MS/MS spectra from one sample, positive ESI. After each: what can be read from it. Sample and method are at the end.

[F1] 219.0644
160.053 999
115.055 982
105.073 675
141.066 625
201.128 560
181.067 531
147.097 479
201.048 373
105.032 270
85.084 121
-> Tentative composition C12H11O4+. RT 14.8 min.

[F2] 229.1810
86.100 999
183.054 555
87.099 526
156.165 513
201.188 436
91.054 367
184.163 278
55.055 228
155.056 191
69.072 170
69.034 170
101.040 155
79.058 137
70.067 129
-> Neutral losses: CO to 201.188. Small ions: 69.034 C4H5O+, 55.055 C4H7+. RT 14.7 min.

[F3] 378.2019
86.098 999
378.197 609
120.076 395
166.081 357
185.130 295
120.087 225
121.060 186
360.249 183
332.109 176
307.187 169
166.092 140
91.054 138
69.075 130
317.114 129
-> Small ions: 91.054 C7H7+. RT 14.7 min.

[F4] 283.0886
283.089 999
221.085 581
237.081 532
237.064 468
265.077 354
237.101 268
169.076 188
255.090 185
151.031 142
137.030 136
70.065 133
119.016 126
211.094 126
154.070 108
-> Neutral losses: C6H10O4 to 137.030. Small ions: 70.065 C4H8N+. Commonly read as 70.065 (proline immonium), though other structures fit. RT 14.8 min.

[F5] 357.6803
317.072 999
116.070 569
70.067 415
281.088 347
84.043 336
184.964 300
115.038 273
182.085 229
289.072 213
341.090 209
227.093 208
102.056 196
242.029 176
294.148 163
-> Small ions: 116.070 C5H10NO2+. RT 14.8 min.

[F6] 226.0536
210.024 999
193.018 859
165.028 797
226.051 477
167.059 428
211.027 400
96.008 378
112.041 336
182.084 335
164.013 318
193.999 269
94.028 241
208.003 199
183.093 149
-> Small ions: 112.041 C5H6NO2+, 96.008 C4H2NO2+. RT 14.4 min.

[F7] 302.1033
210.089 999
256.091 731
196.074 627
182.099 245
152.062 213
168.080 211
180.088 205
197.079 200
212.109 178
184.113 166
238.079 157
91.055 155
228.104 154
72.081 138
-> Neutral losses: C2H2O3 to 228.104. Small ions: 91.055 C7H7+, 72.081 C4H10N+. Commonly read as 91.055 (benzyl or tropylium), though other structures fit. RT 14.7 min.

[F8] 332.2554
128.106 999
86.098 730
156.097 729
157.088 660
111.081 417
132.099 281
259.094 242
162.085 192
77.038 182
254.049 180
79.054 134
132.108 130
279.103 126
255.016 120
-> Small ions: 111.081 C7H11O+, 77.038 C6H5+. RT 14.5 min.

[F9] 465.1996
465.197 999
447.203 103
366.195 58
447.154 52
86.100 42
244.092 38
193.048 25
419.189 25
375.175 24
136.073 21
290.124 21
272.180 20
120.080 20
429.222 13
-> The ion is C24H30N2NaO6+. This ion alone may not settle the call. RT 14.7 min.

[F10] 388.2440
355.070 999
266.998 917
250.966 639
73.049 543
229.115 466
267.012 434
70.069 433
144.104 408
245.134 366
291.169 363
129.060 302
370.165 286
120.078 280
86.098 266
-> Small ions: 86.098 C5H12N+. Commonly read as 86.098 (leucine or isoleucine immonium), though other structures fit. RT 14.5 min.

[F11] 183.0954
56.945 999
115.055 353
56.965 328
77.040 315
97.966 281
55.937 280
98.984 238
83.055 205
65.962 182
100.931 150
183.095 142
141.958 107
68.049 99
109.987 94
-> Small ions: 77.040 C6H5+, 68.049 C4H6N+. RT 14.7 min.

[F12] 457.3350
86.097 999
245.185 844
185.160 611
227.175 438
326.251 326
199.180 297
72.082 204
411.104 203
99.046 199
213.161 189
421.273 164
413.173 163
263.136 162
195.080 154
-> Small ions: 86.097 C5H12N+, 72.082 C4H10N+. Commonly read as 86.097 (leucine or isoleucine immonium), though other structures fit. RT 14.7 min.

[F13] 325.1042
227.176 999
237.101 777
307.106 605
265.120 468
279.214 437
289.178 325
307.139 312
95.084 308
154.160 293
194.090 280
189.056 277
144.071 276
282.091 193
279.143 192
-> No confident match or formula. RT 14.8 min.

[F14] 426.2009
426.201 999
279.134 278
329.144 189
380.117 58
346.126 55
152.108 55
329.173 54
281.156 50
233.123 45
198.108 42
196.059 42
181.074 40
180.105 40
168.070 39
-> Small ions: 152.108 C9H14NO+. RT 14.5 min.

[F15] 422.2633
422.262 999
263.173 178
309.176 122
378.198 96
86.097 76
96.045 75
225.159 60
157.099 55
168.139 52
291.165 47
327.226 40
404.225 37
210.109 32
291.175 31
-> Small ions: 86.097 C5H12N+. Commonly read as 86.097 (leucine or isoleucine immonium), though other structures fit. RT 14.6 min.

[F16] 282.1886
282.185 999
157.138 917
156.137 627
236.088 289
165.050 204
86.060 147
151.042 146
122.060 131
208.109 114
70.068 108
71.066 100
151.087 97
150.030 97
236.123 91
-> Small ions: 86.060 C4H8NO+. RT 14.7 min.

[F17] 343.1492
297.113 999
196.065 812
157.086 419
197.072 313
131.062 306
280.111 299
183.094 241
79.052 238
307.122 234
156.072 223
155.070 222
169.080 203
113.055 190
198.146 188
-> Unknown. RT 14.5 min.

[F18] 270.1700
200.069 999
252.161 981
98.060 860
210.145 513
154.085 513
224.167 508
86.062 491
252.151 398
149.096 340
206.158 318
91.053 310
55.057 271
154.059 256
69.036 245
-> Ion C14H24NO4+, likely [M+H]+ of C14H23NO4; structure open. RT 14.6 min.

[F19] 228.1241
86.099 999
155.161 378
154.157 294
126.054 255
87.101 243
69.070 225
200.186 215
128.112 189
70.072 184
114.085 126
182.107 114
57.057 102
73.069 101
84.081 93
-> Small ions: 84.081 C5H10N+, 69.070 C5H9+. RT 14.5 min.

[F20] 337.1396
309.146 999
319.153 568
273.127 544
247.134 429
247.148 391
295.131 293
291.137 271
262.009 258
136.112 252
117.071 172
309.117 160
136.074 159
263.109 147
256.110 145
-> Neutral losses: CO to 309.146, C2H2O to 295.131, CH2O2 to 291.137. Small ions: 136.112 C9H14N+, 117.071 C9H9+. RT 14.6 min.

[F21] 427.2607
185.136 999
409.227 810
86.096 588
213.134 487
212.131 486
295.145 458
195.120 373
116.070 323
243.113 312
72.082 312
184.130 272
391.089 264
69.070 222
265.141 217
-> Small ions: 116.070 C5H10NO2+, 86.096 C5H12N+, 72.082 C4H10N+, 69.070 C5H9+. Commonly read as 86.096 (leucine or isoleucine immonium), though other structures fit. RT 14.4 min.

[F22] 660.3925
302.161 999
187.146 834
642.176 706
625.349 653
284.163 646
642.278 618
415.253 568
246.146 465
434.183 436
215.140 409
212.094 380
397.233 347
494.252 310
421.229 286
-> No annotation. RT 14.5 min.

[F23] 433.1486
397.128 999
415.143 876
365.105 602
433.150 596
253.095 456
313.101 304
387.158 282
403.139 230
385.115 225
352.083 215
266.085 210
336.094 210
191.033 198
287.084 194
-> Neutral losses: CH2O to 403.139, 2 H2O to 397.128. RT 14.7 min.

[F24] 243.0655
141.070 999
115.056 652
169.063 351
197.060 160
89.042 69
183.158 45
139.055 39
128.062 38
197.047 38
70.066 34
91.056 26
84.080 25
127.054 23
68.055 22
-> Tentative composition C14H11O4+. This ion alone may not settle the call. (p = 0.88). RT 14.5 min.
Peaks:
  197.060 C13H9O2+ loss of CH2O2
  141.070 C11H9+

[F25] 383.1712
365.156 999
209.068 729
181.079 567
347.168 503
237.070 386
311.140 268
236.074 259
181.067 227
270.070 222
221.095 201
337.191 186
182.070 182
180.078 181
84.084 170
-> No confident match or formula. RT 14.6 min.

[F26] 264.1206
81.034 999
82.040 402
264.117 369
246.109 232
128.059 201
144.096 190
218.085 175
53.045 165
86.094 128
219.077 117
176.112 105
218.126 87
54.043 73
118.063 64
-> Neutral losses: H2O to 246.109. Small ions: 81.034 C5H5O+. RT 14.6 min.

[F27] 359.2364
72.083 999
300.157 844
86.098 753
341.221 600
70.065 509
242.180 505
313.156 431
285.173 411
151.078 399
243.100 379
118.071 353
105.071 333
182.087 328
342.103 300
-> Small ions: 105.071 C8H9+, 70.065 C4H8N+. Commonly read as 70.065 (proline immonium), though other structures fit. RT 14.4 min.

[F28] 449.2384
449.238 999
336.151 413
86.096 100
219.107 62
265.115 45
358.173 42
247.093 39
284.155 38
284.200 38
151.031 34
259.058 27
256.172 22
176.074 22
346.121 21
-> Ion C20H34N4NaO6+, likely [M+Na]+ of C20H34N4O6; structure open. This ion alone may not settle the call. (p = 0.84). RT 14.7 min.
Peaks:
  449.238 precursor
  358.173 C17H25N3NaO4+ loss of C3H9NO2
  336.151 C14H23N3NaO5+
  259.058 C12H12NaO5+
  86.096 C5H12N+

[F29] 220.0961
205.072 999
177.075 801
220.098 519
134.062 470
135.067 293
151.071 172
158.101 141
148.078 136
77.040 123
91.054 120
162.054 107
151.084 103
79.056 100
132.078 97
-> Tentative composition C12H14NO3+. RT 14.6 min.

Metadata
Source given for the study: vinegar
MS platform: Agilent 5977B,  TripleTOF5600
Material: commercial vinegar
Title: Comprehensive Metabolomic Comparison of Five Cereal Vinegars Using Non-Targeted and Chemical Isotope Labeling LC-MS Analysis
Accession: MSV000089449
